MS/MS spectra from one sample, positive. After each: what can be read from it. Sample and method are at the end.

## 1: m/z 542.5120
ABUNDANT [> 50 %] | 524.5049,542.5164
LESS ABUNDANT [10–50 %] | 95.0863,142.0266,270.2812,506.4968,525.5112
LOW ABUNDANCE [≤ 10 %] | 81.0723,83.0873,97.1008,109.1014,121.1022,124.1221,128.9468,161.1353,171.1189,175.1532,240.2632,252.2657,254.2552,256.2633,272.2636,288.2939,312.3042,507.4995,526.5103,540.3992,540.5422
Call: Ion C33H68NO4+, likely [M+H]+ of C33H67NO4; structure open. This scan alone may not settle the call. (p = 0.73). Retention time: 7.9 min.
Peak assignments: 95.0863 = C7H11+ | 97.1008 = C7H13+ | 109.1014 = C8H13+ | 256.2633 = C16H34NO+ | 524.5049 = C33H66NO3+ | 542.5164 = precursor

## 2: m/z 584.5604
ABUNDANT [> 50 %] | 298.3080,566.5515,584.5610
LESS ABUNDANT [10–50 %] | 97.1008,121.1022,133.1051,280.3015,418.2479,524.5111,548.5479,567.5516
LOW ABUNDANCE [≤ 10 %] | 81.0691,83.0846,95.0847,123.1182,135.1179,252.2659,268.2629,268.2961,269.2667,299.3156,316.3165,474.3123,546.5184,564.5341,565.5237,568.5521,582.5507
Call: Ion formula C36H74NO4+; adduct and structure open. This scan alone may not settle the call. Retention time: 8.7 min.

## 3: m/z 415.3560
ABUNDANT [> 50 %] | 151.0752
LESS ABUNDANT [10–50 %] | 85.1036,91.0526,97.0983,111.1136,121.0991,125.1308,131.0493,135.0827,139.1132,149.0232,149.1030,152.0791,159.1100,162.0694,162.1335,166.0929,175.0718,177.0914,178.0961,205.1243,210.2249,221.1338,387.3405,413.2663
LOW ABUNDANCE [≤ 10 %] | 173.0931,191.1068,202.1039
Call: Ion formula probably C28H47O2+. This scan alone may not settle the call. Much of the strong signal is not assigned to this ion. Retention time: 7.9 min.

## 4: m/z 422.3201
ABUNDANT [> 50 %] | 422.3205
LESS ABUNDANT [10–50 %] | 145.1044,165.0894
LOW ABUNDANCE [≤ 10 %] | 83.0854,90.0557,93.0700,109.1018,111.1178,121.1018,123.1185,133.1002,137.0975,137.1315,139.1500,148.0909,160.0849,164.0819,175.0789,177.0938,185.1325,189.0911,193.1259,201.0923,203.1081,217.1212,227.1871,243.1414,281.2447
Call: Fragments with one fitting formula: 137.1315 C10H17+, 133.1002 C10H13+, 121.1018 C9H13+, 109.1018 C8H13+, 93.0700 C7H9+, 90.0557 C3H8NO2+, 83.0854 C6H11+. No formula scored well. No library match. Retention time: 8.5 min.

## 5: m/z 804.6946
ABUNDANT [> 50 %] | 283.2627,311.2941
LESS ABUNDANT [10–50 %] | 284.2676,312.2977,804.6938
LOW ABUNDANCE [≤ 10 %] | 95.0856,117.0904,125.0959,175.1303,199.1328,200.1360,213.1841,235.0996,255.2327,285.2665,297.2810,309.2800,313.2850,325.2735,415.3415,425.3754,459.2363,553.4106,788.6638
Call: Likely CCCCCCCCCCCCCCCCCC(=O)OCCOCCOCCOCCOCCOCCOC(=O)CCCCCCCCCCCCCCC or a close isomer (C46H90O9, [M+NH4]+). (p = 0.73). Retention time: 8.7 min.
Candidates for C46H90O9 [M+NH4]+, with the chance of each: CCCCCCCCCCCCCCCCCC(=O)OCCOCCOCCOCCOCCOCCOC(=O)CCCCCCCCCCCCCCC: 0.73 | something else: 0.27
Peak assignments: 117.0904 = C6H13O2+ | 283.2627 = C18H35O2+ | 311.2941 = C20H39O2+ | 804.6938 = precursor

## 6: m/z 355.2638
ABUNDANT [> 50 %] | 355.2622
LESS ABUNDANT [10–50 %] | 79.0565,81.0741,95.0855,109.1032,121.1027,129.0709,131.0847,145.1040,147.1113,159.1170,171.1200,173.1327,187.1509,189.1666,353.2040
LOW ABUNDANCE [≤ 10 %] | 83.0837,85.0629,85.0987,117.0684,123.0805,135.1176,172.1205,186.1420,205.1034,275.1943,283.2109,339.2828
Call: Ion formula C24H35O2+; adduct and structure open. Retention time: 7.8 min.

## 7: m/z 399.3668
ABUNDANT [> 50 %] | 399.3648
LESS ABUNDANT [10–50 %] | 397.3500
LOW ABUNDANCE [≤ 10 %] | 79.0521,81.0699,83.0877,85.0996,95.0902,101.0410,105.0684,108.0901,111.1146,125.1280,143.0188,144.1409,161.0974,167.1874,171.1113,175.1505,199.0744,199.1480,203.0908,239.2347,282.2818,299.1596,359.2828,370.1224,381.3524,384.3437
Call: Fragments with one fitting formula: 81.0699 C6H9+. Formula candidates: C25H51OS+, score 0.12. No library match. Retention time: 8.3 min.

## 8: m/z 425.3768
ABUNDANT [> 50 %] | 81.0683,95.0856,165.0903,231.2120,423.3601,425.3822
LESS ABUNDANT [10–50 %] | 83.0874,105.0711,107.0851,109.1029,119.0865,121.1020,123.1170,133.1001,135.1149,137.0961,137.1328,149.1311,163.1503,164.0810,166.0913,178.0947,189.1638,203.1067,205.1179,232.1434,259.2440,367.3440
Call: Fragments with one fitting formula: 137.1328 C10H17+, 137.0961 C9H13O+, 123.1170 C9H15+, 121.1020 C9H13+, 107.0851 C8H11+, 95.0856 C7H11+. No formula scored well. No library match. Retention time: 8.0 min.

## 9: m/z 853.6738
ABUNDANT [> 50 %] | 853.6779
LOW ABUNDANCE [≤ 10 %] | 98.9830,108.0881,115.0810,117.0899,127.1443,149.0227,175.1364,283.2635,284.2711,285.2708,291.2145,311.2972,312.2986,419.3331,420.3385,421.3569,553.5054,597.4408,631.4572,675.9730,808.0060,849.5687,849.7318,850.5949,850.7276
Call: Ion formula probably C48H94NaO10+. This ion alone may not settle the call. Retention time: 7.6 min.

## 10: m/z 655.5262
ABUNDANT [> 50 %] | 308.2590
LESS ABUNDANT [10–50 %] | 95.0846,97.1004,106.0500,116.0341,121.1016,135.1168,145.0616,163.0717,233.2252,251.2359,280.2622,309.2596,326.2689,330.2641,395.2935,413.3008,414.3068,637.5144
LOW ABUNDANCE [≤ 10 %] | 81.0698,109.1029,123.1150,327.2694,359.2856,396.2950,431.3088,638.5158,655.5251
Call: Ion C37H71N2O7+, likely [M+H]+ of C37H70N2O7; structure open. (p = 0.95). Retention time: 8.0 min.
Candidates for C37H70N2O7 [M+H]+, with the chance of each: CC(C)CCCCCCCCCCCC(=O)OC(CCCCCCCCCCCC(C)C)CC(=O)NCC(=O)NC(CO)C(=O)O: 0.30 | NAGlySer 15:0/17:0, CCCCCCCCCCCCCCC(=O)OC(CCCCCCCC)CCCCCCCC(=O)NCC(=O)NC(CO)C(=O)O: 0.03 | something else: 0.67
Peak assignments: 81.0698 = C6H9+ | 95.0846 = C7H11+ | 97.1004 = C7H13+ | 106.0500 = C3H8NO3+ | 116.0341 = C4H6NO3+ | 121.1016 = C9H13+ | 135.1168 = C10H15+ | 145.0616 = C5H9N2O3+ | 163.0717 = C5H11N2O4+ | 233.2252 = C17H29+ | 251.2359 = C17H31O+ | 280.2622 = C18H34NO+ | 308.2590 = C19H34NO2+ | 326.2689 = C19H36NO3+ | 330.2641 = C18H36NO4+ | 413.3008 = C22H41N2O5+ | 431.3088 = C22H43N2O6+ | 637.5144 = C37H69N2O6+ | 655.5251 = precursor

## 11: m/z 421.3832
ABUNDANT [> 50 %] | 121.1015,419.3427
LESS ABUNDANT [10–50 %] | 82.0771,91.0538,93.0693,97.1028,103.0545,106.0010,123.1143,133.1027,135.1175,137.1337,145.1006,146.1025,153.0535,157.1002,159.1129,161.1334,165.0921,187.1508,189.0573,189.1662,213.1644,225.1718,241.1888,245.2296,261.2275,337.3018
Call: Ion formula probably C31H49+. Retention time: 8.2 min.

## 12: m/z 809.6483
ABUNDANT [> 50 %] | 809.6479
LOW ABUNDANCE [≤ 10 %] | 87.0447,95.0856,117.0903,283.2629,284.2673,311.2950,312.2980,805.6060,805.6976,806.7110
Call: [M+Na]+ of C46H90O9; a weak lead is CCCCCCCCCCCCCCCCCC(=O)OCCOCCOCCOCCOCCOCCOC(=O)CCCCCCCCCCCCCCC or something close to it. This ion alone may not settle the call. (p = 0.69). Retention time: 8.6 min.
Peak assignments: 87.0447 = C4H7O2+ | 95.0856 = C7H11+ | 117.0903 = C6H13O2+ | 283.2629 = C18H35O2+ | 311.2950 = C20H39O2+ | 809.6479 = precursor

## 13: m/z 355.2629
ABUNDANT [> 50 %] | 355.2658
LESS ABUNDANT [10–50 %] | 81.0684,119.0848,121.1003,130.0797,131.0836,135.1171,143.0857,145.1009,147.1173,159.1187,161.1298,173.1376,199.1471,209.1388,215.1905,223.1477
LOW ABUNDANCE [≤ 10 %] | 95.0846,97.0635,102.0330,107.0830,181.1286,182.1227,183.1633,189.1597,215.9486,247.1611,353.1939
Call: Fragments with one fitting formula: 147.1173 C11H15+, 145.1009 C11H13+, 143.0857 C11H11+, 135.1171 C10H15+, 121.1003 C9H13+, 119.0848 C9H11+, 102.0330 C7H4N+, 95.0846 C7H11+. No formula scored well. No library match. Retention time: 8.5 min.

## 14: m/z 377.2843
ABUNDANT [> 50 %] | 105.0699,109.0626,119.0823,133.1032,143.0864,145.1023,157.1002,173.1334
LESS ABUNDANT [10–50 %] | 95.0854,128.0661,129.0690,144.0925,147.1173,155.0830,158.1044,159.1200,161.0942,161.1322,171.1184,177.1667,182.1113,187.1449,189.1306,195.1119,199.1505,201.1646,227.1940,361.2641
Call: Ion formula C27H37O+; adduct and structure open. This scan alone may not settle the call. Much of the strong signal is not assigned to this ion. Retention time: 7.8 min.

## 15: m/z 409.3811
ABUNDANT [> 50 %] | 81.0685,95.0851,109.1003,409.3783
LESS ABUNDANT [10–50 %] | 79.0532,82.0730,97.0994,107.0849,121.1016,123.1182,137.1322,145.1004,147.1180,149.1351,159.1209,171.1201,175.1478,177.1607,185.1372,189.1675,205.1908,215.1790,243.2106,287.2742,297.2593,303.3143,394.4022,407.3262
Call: Fragments with one fitting formula: 145.1004 C11H13+, 137.1322 C10H17+, 121.1016 C9H13+, 109.1003 C8H13+, 107.0849 C8H11+, 95.0851 C7H11+. No formula scored well. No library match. Retention time: 8.4 min.

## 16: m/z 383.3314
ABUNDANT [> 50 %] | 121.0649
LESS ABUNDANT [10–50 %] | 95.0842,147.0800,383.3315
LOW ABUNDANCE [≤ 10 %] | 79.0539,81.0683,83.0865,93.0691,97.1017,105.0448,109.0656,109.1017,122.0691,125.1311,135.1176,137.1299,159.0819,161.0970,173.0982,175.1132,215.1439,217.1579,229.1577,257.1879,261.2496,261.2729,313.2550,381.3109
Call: Ion C27H43O+, likely [M+H]+ of C27H42O; structure open. Class: Steroids and steroid derivatives. This scan alone may not settle the call. (p = 0.72). Retention time: 8.2 min.
Candidates for C27H42O [M+H]+, with the chance of each: CC(C)CCCC(C)C1CCC2C3=CCC4=CC(=O)CCC4(C)C3CCC21C: 0.10 | CCCCC=CC(C)C1CCC2C3CCC4=CC(=O)CCC4(C)C3CCC12C: 0.07 | CCC(C)C=CC(C)C1CCC2C3CCC4=CC(=O)CCC4(C)C3CCC12C: 0.06 | CC(C)CCCC(C)C1=CCC2C3CCC4=CC(=O)CCC4(C)C3CCC12C: 0.03 | C=C(CCCC(C)C)C1CCC2C3CCC4=CC(=O)CCC4(C)C3CCC12C: 0.03 | something else: 0.71
Peak assignments: 93.0691 = C7H9+ | 97.1017 = C7H13+ | 109.1017 = C8H13+ | 121.0649 = C8H9O+ | 147.0800 = C10H11O+ | 383.3315 = precursor

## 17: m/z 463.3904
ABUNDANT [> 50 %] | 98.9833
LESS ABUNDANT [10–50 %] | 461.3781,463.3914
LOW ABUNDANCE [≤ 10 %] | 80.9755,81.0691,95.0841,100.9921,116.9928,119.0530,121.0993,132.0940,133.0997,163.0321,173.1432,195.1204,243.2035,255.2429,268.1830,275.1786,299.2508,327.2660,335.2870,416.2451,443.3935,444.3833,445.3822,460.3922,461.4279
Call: Ion formula probably C26H56O4P+. This scan alone may not settle the call. (p = 0.74). Retention time: 8.8 min.
Peak assignments: 81.0691 = C6H9+ | 98.9833 = H4O4P+ | 463.3914 = precursor

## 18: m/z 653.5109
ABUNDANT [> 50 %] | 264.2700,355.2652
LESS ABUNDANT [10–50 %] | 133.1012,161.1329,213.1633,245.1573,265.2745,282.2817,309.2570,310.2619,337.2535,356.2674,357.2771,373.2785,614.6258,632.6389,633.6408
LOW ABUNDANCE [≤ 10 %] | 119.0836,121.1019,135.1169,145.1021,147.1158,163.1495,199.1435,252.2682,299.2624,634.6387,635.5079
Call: Ion formula probably C42H69O5+. This scan alone may not settle the call. Much of the strong signal is not assigned to this ion. Retention time: 8.4 min.

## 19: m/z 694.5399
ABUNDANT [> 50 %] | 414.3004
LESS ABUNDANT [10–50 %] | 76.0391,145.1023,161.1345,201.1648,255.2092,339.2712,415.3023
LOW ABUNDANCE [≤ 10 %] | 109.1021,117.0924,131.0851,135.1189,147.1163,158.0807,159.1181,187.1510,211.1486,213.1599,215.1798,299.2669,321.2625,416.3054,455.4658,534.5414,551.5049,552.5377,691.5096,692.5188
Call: [M+H-H2O]+ of C44H73NO6; a weak lead is CCCCCC=CCC=CCCCCCCCC(=O)OC1CCC2(C)C(CCC3C2CC(O)C2(C)C(C(C)CCC(=O)NCC(=O)O)CCC32)C1 or something close to it. (p = 0.59). Retention time: 8.2 min.
Candidates for C44H73NO6 [M+H-H2O]+, with the chance of each: CCCCCC=CCC=CCCCCCCCC(=O)OC1CCC2(C)C(CCC3C2CC(O)C2(C)C(C(C)CCC(=O)NCC(=O)O)CCC32)C1: 0.59 | something else: 0.41
Peak assignments: 76.0391 = C2H6NO2+ | 131.0851 = C10H11+ | 147.1163 = C11H15+ | 158.0807 = C7H12NO3+ | 201.1648 = C15H21+ | 211.1486 = C16H19+ | 215.1798 = C16H23+ | 255.2092 = C19H27+ | 321.2625 = C17H37O5+ | 414.3004 = C26H40NO3+ | 551.5049 = C35H67O4+

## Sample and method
Organism: Homo sapiens
Acquired on: maXis
Preparation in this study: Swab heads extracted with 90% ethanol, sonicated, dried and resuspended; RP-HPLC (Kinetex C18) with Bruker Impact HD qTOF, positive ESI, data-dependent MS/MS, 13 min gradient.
Extract: 90% ethanol
Method: RP C18 LC-MS/MS positive, maXis qTOF
Material: feces (swab extract)
Study: AMG 500 antibiotics 09222016
Keywords: Fecal, American Gut, antibiotic
